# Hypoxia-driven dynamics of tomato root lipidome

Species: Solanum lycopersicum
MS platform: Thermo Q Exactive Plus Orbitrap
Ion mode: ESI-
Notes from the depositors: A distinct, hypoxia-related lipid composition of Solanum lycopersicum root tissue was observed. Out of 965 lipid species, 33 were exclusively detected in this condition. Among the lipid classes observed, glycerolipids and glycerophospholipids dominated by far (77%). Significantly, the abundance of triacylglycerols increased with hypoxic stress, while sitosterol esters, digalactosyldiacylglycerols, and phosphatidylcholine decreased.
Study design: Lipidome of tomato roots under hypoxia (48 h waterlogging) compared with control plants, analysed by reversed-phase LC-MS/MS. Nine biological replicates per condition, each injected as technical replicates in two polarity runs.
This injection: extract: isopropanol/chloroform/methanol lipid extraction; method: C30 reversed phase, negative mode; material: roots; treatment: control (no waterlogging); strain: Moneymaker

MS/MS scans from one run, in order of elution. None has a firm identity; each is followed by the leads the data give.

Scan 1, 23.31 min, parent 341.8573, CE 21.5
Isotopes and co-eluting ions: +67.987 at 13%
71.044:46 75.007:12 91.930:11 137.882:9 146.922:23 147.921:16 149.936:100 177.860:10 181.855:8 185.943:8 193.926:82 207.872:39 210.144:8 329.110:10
Reads as inorganic or metal-containing ion. Confidence 0.80.

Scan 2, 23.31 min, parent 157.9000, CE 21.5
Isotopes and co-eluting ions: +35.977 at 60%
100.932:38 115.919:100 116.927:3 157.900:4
Reads as inorganic or metal-containing ion. Confidence 0.80.

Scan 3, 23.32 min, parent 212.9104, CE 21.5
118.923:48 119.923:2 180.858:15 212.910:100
Reads as inorganic or metal-containing ion. Confidence 0.80.

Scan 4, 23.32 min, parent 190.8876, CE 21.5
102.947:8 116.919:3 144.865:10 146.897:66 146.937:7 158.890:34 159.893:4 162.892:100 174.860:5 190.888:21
Reads as inorganic or metal-containing ion. Confidence 0.80.

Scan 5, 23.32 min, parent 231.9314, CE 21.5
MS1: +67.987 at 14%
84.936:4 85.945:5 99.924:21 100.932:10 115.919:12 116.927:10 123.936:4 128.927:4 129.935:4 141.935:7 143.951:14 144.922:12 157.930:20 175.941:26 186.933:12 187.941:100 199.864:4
Reads as inorganic or metal-containing ion. Confidence 0.80.

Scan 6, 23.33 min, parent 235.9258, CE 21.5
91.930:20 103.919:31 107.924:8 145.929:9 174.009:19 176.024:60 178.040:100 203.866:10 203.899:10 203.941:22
Reads as inorganic or metal-containing ion. Confidence 0.80. The spectrum may be mixed.

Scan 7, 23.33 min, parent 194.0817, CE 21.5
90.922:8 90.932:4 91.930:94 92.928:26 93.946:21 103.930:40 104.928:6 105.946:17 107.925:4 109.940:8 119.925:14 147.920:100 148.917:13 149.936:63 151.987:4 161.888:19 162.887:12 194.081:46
Reads as inorganic or metal-containing ion. Confidence 0.80. The spectrum may be mixed.

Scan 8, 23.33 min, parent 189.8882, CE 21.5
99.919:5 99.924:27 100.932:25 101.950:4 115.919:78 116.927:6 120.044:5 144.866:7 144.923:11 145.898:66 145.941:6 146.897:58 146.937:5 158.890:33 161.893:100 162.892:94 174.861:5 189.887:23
Reads as inorganic or metal-containing ion. Confidence 0.80. The spectrum may be mixed.

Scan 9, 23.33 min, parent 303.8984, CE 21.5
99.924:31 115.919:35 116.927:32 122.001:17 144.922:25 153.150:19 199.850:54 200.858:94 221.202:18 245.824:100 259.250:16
Reads as inorganic or metal-containing ion. Confidence 0.80.

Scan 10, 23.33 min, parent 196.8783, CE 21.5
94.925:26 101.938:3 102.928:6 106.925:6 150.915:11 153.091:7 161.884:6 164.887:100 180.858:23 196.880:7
Reads as inorganic or metal-containing ion. Confidence 0.80. The spectrum may be mixed.

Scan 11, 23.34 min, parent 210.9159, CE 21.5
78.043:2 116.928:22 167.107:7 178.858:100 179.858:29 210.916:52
Reads as inorganic or metal-containing ion. Confidence 0.80. The spectrum may be mixed.

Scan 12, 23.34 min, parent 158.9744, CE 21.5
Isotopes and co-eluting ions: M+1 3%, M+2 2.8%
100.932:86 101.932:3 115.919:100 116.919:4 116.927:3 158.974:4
Reads as inorganic or metal-containing ion. Confidence 0.80.

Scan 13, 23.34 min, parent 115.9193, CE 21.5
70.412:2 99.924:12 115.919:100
Reads as inorganic or metal-containing ion. A better scan would help confirm this. Confidence 0.78.

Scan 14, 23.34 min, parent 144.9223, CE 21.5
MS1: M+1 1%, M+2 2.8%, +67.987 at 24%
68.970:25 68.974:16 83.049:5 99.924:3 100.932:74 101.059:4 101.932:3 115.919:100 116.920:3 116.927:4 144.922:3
Reads as inorganic or metal-containing ion. Confidence 0.80.

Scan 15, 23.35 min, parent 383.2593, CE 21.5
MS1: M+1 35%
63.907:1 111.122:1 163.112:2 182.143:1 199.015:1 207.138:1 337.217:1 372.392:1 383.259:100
Tentative composition C25H35O3-.

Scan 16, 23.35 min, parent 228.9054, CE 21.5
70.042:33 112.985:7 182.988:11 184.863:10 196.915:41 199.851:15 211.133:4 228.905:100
Reads as inorganic or metal-containing ion. A better scan would help confirm this. Confidence 0.78.

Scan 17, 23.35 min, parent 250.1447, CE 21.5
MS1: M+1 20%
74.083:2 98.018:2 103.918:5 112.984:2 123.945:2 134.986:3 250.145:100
Reads as inorganic or metal-containing ion. Confidence 0.80.

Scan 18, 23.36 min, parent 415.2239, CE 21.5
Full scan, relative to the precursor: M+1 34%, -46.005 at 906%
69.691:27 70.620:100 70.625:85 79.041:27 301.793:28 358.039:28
Tentative composition C23H31N2O5-. Some main peaks are unassigned, so the spectrum may be mixed.

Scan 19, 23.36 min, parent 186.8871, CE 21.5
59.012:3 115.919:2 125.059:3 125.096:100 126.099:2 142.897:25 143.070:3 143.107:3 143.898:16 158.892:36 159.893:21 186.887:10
Reads as inorganic or metal-containing ion. Confidence 0.80. The spectrum may be mixed.

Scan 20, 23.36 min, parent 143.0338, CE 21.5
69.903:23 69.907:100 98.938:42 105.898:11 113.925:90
Reads as inorganic or metal-containing ion. A better scan would help confirm this. Confidence 0.78. The spectrum may be mixed.

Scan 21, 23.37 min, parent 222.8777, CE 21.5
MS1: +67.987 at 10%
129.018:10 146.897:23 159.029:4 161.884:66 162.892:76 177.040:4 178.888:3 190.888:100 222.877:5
Reads as inorganic or metal-containing ion. Confidence 0.80.

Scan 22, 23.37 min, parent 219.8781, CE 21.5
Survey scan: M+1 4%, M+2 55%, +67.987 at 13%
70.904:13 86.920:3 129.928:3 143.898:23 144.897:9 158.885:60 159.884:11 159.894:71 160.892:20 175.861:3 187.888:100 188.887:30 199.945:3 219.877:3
Reads as inorganic or metal-containing ion. Confidence 0.80.

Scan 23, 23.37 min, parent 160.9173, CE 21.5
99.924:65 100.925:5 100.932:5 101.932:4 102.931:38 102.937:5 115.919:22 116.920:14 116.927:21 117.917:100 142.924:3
Reads as inorganic or metal-containing ion. Confidence 0.80. The spectrum may be mixed.

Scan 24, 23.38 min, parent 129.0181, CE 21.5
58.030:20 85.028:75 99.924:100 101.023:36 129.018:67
Reads as inorganic or metal-containing ion. A better scan would help confirm this. Confidence 0.78. The spectrum may be mixed.

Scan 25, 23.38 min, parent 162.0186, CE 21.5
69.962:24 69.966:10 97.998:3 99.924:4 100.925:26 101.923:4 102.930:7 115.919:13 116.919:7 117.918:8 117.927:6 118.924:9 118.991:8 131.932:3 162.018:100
Reads as inorganic or metal-containing ion. Confidence 0.80. The spectrum may be mixed.
